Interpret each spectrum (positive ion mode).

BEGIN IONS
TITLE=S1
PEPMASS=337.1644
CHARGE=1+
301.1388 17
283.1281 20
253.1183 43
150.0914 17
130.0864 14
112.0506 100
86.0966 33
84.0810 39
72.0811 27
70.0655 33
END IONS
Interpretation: By mass alone: 86.0966 C5H12N+, 84.0810 C5H10N+, 70.0655 C4H8N+. Often a marker: 86.0966 (leucine or isoleucine immonium), 84.0810 (lysine or pipecolate immonium), 70.0655 (proline immonium); isomers are possible. No confident formula. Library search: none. Elutes at 0.4 min.

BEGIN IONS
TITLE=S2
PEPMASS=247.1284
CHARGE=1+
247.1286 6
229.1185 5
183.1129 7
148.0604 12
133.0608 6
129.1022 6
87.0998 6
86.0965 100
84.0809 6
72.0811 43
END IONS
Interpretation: C10H19N2O5+; most likely C10H18N2O5 as [M+H]+. No structure assigned. Likely class: Carboxylic acids and derivatives. Elutes at 0.4 min.
Candidates for C10H18N2O5 [M+H]+, with the chance of each: Ile-Asp, CCC(C)C(N)C(=O)NC(CC(=O)O)C(=O)O 13%; Leu-Asp, CC(C)CC(N)C(=O)NC(CC(=O)O)C(=O)O 11%; Asp-Ile, CCC(C)C(NC(=O)C(N)CC(=O)O)C(=O)O 7%; not listed 69%

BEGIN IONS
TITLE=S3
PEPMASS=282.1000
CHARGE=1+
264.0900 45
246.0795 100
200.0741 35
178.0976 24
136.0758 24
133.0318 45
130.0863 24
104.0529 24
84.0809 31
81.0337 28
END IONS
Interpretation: Losses from the precursor: H2O to 264.0900, 2 H2O to 246.0795. C10H20NO6S+; most likely C10H19NO6S as [M+H]+. No structure assigned. Elutes at 0.4 min.
Candidates for C10H19NO6S [M+H]+, with the chance of each: CSCCC(NCC(=O)C(O)C(O)CO)C(=O)O 12%; not listed 88%

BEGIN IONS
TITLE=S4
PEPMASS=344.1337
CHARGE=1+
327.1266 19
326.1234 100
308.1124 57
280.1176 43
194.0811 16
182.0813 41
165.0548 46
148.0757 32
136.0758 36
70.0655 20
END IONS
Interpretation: Losses from the precursor: H2O to 326.1234, 2 H2O to 308.1124, CH2O2 + H2O to 280.1176, C6H10O5 to 182.0813. Likely N-Fructosyl tyrosine, O=C(O)C(Cc1ccc(O)cc1)NCC1(O)OC(CO)C(O)C1O or a close isomer (C15H21NO8, [M+H]+). Likely class: Carboxylic acids and derivatives. Elutes at 0.4 min.
Candidates for C15H21NO8 [M+H]+, with the chance of each: N-Fructosyl tyrosine, O=C(O)C(Cc1ccc(O)cc1)NCC1(O)OC(CO)C(O)C1O 27%; N-(1-deoxy-fructopyranos-1-yl)-tyrosine betaine, O=C(O)C(Cc1ccc(O)cc1)NCC1(O)OCC(O)C(O)C1O 15%; O=C(O)C(Cc1ccc(O)cc1)NCC(=O)C(O)C(O)C(O)CO 3%; not listed 55%

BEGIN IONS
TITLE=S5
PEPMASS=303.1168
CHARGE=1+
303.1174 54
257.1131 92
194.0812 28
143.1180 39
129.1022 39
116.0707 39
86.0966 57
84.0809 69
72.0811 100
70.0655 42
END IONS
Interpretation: Main product ions: 257.1131 C11H17N2O5+, 86.0966 C5H12N+, 84.0809 C5H10N+, 72.0811 C4H10N+. C12H19N2O7+; most likely C12H18N2O7 as [M+H]+. No structure assigned. Likely class: Carboxylic acids and derivatives. Elutes at 0.4 min.

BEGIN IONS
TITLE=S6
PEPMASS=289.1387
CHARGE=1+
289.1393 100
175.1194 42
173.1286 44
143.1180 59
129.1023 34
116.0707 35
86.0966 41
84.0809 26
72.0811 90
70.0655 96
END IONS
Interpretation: By mass alone: 86.0966 C5H12N+, 72.0811 C4H10N+, 70.0655 C4H8N+. Often a marker: 86.0966 (leucine or isoleucine immonium), 70.0655 (proline immonium); isomers are possible. Ranked ion formulas (unconfirmed): C12H21N2O6+ (score 0.86, explains 90%). If right, neutral C12H20N2O6, [M+H]+. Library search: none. Elutes at 0.4 min.

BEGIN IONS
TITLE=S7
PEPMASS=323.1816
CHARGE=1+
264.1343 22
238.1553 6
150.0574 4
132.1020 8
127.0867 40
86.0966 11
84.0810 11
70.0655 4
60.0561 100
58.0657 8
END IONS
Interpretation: Ion formula probably C14H23N6O3+. Elutes at 0.4 min.

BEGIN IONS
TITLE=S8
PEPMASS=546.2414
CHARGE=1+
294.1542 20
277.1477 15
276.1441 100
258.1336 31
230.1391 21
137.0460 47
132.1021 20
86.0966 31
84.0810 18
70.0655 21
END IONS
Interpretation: By mass alone: 86.0966 C5H12N+, 84.0810 C5H10N+, 70.0655 C4H8N+. Often a marker: 86.0966 (leucine or isoleucine immonium), 84.0810 (lysine or pipecolate immonium), 70.0655 (proline immonium); isomers are possible. No confident formula. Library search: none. Elutes at 0.4 min.

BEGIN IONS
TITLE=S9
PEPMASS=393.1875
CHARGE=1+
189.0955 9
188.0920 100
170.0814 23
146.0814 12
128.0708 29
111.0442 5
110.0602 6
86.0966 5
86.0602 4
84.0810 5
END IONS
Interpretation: Assigned ions: 188.0920 C8H14NO4+, 170.0814 C8H12NO3+, 146.0814 C6H12NO3+, 128.0708 C6H10NO2+, 110.0602 C6H8NO+, 86.0966 C5H12N+. C16H29N2O9+; most likely C16H28N2O9 as [M+H]+. No structure assigned. Likely class: Organooxygen compounds. Elutes at 0.4 min.
Candidates for C16H28N2O9 [M+H]+, with the chance of each: CC(=O)NC1C(O)C(C)OC(OC2C(O)C(C)OC(O)C2NC(C)=O)C1O (in silico) 11%; alpha-FucpNAc-(1->3)-FucpNAc, CC(=O)NC1C(OC2C(O)C(C)OC(O)C2NC(C)=O)OC(C)C(O)C1O 3%; not listed 86%

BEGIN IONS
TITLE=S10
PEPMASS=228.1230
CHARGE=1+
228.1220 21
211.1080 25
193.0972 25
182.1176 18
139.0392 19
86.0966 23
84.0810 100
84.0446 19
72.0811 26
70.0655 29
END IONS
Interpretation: Losses from the precursor: CH2O2 to 182.1176. Ion formula probably C11H18NO4+. Elutes at 0.4 min.

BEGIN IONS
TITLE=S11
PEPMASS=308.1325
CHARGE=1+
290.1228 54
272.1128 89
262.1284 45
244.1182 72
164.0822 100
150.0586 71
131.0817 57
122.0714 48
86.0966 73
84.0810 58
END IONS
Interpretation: Losses from the precursor: H2O to 290.1228, 2 H2O to 272.1128, CH2O2 to 262.1284. C12H22NO8+; most likely C12H21NO8 as [M+H]+. No structure assigned. This scan alone may not settle the call. Elutes at 0.4 min.

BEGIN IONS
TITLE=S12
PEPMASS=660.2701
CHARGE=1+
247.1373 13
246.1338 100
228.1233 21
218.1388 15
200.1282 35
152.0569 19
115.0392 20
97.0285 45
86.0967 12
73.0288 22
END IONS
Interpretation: By mass alone: 115.0392 C5H7O3+, 86.0967 C5H12N+, 73.0288 C3H5O2+. Ranked ion formulas (unconfirmed): C26H46NO18+ (score 0.72, explains 94%). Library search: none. Elutes at 0.5 min.

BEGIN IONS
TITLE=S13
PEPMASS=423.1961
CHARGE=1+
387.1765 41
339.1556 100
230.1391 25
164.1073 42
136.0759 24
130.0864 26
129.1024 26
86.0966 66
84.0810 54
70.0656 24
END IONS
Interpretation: Losses from the precursor: 2 H2O to 387.1765. [M+H]+ of C17H30N2O10; a weak lead is N-Fructosyl isoleucylglutamate, CCC(C)C(NCC1(O)OCC(O)C(O)C1O)C(=O)NC(CCC(=O)O)C(=O)O or something close to it. Likely class: Carboxylic acids and derivatives. Elutes at 0.5 min.
Candidates for C17H30N2O10 [M+H]+, with the chance of each: N-Fructosyl isoleucylglutamate, CCC(C)C(NCC1(O)OCC(O)C(O)C1O)C(=O)NC(CCC(=O)O)C(=O)O 20%; CC(C)CC(NCC(=O)C(O)C(O)C(O)CO)C(=O)NC(CCC(=O)O)C(=O)O (in silico) 6%; not listed 74%

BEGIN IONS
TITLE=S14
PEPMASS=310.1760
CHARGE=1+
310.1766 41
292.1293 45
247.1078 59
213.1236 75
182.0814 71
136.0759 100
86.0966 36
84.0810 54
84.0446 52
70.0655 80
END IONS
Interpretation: [M+H]+ of C15H23N3O4; a weak lead is Pro-Pro-Pro, O=C(O)C1CCCN1C(=O)C1CCCN1C(=O)C1CCCN1 or something close to it. Likely class: Polypeptides. Elutes at 0.5 min.
Candidates for C15H23N3O4 [M+H]+, with the chance of each: Pro-Pro-Pro, O=C(O)C1CCCN1C(=O)C1CCCN1C(=O)C1CCCN1 70%; not listed 30%

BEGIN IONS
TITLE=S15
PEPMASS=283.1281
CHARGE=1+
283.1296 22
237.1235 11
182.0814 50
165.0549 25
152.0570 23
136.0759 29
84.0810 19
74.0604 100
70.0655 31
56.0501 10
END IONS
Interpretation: Losses from the precursor: CH2O2 to 237.1235. Main product ions: 182.0814 C9H12NO3+, 74.0604 C3H8NO+, 70.0655 C4H8N+. Likely Thr-Tyr, CC(O)C(N)C(=O)NC(Cc1ccc(O)cc1)C(=O)O or a close isomer (C13H18N2O5, [M+H]+). Likely class: Carboxylic acids and derivatives. Elutes at 0.5 min.
Candidates for C13H18N2O5 [M+H]+, with the chance of each: Thr-Tyr, CC(O)C(N)C(=O)NC(Cc1ccc(O)cc1)C(=O)O 74%; not listed 26%

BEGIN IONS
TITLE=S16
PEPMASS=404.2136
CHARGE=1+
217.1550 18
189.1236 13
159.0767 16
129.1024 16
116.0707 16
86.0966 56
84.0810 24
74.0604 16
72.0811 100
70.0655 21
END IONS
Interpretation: By mass alone: 86.0966 C5H12N+, 84.0810 C5H10N+, 72.0811 C4H10N+. Often a marker: 86.0966 (leucine or isoleucine immonium), 84.0810 (lysine or pipecolate immonium); isomers are possible. Ranked ion formulas (unconfirmed): C16H30N5O7+ (score 0.08, explains 100%). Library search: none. Elutes at 0.5 min.

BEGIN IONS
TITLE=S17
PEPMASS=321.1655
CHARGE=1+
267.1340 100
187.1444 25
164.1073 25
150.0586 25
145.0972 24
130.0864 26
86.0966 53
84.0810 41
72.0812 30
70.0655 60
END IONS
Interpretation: Losses from the precursor: 3 H2O to 267.1340. C13H25N2O7+; most likely C13H24N2O7 as [M+H]+. No structure assigned. This scan alone may not settle the call. Elutes at 0.5 min.

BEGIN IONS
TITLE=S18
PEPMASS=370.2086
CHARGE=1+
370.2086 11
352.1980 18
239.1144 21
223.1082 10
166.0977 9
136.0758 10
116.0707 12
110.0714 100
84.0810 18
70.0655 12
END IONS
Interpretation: Losses from the precursor: H2O to 352.1980. C16H28N5O5+; most likely C16H27N5O5 as [M+H]+. No structure assigned. Elutes at 0.5 min.

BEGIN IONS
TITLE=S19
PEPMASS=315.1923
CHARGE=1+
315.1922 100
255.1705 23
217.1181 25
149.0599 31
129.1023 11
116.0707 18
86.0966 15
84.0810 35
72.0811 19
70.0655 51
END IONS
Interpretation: Losses from the precursor: C2H4O2 to 255.1705. By mass alone: 84.0810 C5H10N+, 72.0811 C4H10N+, 70.0655 C4H8N+. Often a marker: 84.0810 (lysine or pipecolate immonium), 70.0655 (proline immonium); isomers are possible. Ranked ion formulas (unconfirmed): C15H27N2O5+ (score 0.15, explains 88%). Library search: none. Elutes at 0.5 min.

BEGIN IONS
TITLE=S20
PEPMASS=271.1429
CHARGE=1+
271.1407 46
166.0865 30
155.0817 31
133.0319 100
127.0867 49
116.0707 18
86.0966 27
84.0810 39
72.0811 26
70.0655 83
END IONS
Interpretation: Fragment formulas: 127.0867 C6H11N2O+, 70.0655 C4H8N+. Ion formula probably C11H19N4O4+. Elutes at 0.5 min.

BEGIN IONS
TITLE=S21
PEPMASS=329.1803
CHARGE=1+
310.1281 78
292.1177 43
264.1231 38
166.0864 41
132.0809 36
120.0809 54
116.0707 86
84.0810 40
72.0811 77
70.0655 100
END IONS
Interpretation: Fragments: 166.0864 C9H12NO2+, 116.0707 C5H10NO2+, 72.0811 C4H10N+, 70.0655 C4H8N+. [M+H]+ of C14H24N4O5; a weak lead is Val-Asn-Pro, CC(C)C(N)C(=O)NC(CC(N)=O)C(=O)N1CCCC1C(=O)O or something close to it. Elutes at 0.5 min.
Candidates for C14H24N4O5 [M+H]+, with the chance of each: Val-Asn-Pro, CC(C)C(N)C(=O)NC(CC(N)=O)C(=O)N1CCCC1C(=O)O 11%; Asn-Val-Pro, CC(C)C(NC(=O)C(N)CC(N)=O)C(=O)N1CCCC1C(=O)O 6%; not listed 83%

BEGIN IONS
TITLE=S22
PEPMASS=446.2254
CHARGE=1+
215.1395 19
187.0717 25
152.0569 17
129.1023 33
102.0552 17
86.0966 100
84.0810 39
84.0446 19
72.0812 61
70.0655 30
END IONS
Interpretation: C18H32N5O8+; most likely C18H31N5O8 as [M+H]+. No structure assigned. Elutes at 0.5 min.

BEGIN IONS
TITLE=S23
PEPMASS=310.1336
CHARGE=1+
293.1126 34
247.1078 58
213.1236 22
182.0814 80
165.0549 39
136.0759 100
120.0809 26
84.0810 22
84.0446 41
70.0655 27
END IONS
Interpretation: By mass alone: 84.0810 C5H10N+, 84.0446 C4H6NO+, 70.0655 C4H8N+. Often a marker: 84.0810 (lysine or pipecolate immonium), 84.0446 (glutamate or glutamine fragment), 70.0655 (proline immonium); isomers are possible. No confident formula. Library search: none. Elutes at 0.5 min.

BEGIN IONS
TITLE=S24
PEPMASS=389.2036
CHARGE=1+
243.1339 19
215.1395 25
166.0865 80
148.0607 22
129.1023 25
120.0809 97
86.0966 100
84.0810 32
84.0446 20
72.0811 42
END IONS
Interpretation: [M+H]+ of C16H28N4O7; a weak lead is Leu-Glu-Gln, CC(C)CC(N)C(=O)NC(CCC(=O)O)C(=O)NC(CCC(N)=O)C(=O)O or something close to it. Likely class: Polypeptides. Elutes at 0.5 min.

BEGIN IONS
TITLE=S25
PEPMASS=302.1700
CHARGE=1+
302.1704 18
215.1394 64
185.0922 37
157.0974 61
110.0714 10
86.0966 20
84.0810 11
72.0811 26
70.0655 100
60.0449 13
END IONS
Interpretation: Likely Ser-Pro-Val, CC(C)C(NC(=O)C1CCCN1C(=O)C(N)CO)C(=O)O or a close isomer (C13H23N3O5, [M+H]+). Likely class: Carboxylic acids and derivatives. Elutes at 0.5 min.
Candidates for C13H23N3O5 [M+H]+, with the chance of each: Ser-Pro-Val, CC(C)C(NC(=O)C1CCCN1C(=O)C(N)CO)C(=O)O 71%; not listed 29%

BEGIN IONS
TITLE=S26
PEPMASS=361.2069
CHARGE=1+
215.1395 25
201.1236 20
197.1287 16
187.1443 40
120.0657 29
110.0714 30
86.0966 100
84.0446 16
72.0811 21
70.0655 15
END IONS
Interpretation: [M+H]+ of C15H28N4O6; a weak lead is Leu-Gln-Thr, CC(C)CC(N)C(=O)NC(CCC(N)=O)C(=O)NC(C(=O)O)C(C)O or something close to it. Elutes at 0.5 min.
Candidates for C15H28N4O6 [M+H]+, with the chance of each: Leu-Gln-Thr, CC(C)CC(N)C(=O)NC(CCC(N)=O)C(=O)NC(C(=O)O)C(C)O 33%; Leu-Thr-Gln, CC(C)CC(N)C(=O)NC(C(=O)NC(CCC(N)=O)C(=O)O)C(C)O 5%; Ile-Gln-Thr, CCC(C)C(N)C(=O)NC(CCC(N)=O)C(=O)NC(C(=O)O)C(C)O 5%; not listed 57%

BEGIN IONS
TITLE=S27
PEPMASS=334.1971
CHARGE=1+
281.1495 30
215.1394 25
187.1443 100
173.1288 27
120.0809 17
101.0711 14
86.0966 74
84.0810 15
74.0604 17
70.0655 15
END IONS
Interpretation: [M+H]+ of C14H27N3O6; a weak lead is Leu-Thr-Thr, CC(C)CC(N)C(=O)NC(C(=O)NC(C(=O)O)C(C)O)C(C)O or something close to it. Elutes at 0.5 min.
Candidates for C14H27N3O6 [M+H]+, with the chance of each: Leu-Thr-Thr, CC(C)CC(N)C(=O)NC(C(=O)NC(C(=O)O)C(C)O)C(C)O 28%; Ile-Thr-Thr, CCC(C)C(N)C(=O)NC(C(=O)NC(C(=O)O)C(C)O)C(C)O 8%; not listed 64%

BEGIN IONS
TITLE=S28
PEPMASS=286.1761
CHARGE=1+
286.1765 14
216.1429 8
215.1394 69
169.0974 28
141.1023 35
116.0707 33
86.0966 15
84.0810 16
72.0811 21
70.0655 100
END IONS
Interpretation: [M+H]+ of C13H23N3O4; a weak lead is Ala-Pro-Val, CC(N)C(=O)N1CCCC1C(=O)NC(C(=O)O)C(C)C or something close to it. Elutes at 0.6 min.
Candidates for C13H23N3O4 [M+H]+, with the chance of each: Ala-Pro-Val, CC(N)C(=O)N1CCCC1C(=O)NC(C(=O)O)C(C)C 61%; not listed 39%

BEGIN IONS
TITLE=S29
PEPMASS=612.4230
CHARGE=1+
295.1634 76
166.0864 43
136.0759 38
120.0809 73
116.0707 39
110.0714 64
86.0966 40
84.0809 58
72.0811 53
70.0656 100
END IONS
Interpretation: By mass alone: 84.0809 C5H10N+, 72.0811 C4H10N+, 70.0656 C4H8N+. Often a marker: 84.0809 (lysine or pipecolate immonium), 70.0656 (proline immonium); isomers are possible. Ranked ion formulas (unconfirmed): C32H58N3O8+ (score 0.24, explains 96%). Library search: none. Elutes at 0.6 min.

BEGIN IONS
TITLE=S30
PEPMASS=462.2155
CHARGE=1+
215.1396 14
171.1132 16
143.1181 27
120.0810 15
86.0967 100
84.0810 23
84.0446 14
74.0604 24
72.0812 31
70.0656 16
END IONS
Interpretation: By mass alone: 86.0967 C5H12N+, 74.0604 C3H8NO+, 72.0812 C4H10N+. Often a marker: 86.0967 (leucine or isoleucine immonium); isomers are possible. Ranked ion formulas (unconfirmed): C23H33N3O5P+ (score 0.21, explains 100%). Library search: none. Elutes at 0.6 min.

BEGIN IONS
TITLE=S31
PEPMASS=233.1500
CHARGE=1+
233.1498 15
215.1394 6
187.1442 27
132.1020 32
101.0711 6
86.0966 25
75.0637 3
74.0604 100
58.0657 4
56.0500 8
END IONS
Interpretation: Losses from the precursor: CH2O2 to 187.1442. Peaks explained: 187.1442 C9H19N2O2+, 132.1020 C6H14NO2+, 74.0604 C3H8NO+. C10H21N2O4+; most likely C10H20N2O4 as [M+H]+. No structure assigned. Likely class: Carboxylic acids and derivatives. Elutes at 0.6 min.
Candidates for C10H20N2O4 [M+H]+, with the chance of each: Threonylleucine, CC(C)CC(NC(=O)C(N)C(C)O)C(=O)O 30%; Thr-Ile, CCC(C)C(NC(=O)C(N)C(C)O)C(=O)O 10%; not listed 60%

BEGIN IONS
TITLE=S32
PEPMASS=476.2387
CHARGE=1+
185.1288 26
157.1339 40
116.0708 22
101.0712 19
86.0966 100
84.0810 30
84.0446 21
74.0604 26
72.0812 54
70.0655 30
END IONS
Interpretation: By mass alone: 86.0966 C5H12N+, 72.0812 C4H10N+, 70.0655 C4H8N+. Often a marker: 86.0966 (leucine or isoleucine immonium), 70.0655 (proline immonium); isomers are possible. Ranked ion formulas (unconfirmed): C24H34N3O7+ (score 0.12, explains 100%). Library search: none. Elutes at 0.6 min.

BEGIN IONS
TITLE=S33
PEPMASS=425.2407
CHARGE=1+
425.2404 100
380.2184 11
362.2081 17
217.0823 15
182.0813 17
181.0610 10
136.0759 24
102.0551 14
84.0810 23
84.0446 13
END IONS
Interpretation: Losses from the precursor: CH3NO to 380.2184. By mass alone: 102.0551 C4H8NO2+, 84.0810 C5H10N+, 84.0446 C4H6NO+. Often a marker: 84.0810 (lysine or pipecolate immonium), 84.0446 (glutamate or glutamine fragment); isomers are possible. No confident formula. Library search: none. Elutes at 0.6 min.

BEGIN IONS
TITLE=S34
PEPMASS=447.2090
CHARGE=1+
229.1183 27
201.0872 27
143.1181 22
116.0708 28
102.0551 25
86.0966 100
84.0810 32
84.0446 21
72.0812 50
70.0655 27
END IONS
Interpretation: C18H31N4O9+; most likely C18H30N4O9 as [M+H]+. No structure assigned. Likely class: Polypeptides. Elutes at 0.6 min.

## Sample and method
Source: Mus musculus
Instrument: Q Exactive
Study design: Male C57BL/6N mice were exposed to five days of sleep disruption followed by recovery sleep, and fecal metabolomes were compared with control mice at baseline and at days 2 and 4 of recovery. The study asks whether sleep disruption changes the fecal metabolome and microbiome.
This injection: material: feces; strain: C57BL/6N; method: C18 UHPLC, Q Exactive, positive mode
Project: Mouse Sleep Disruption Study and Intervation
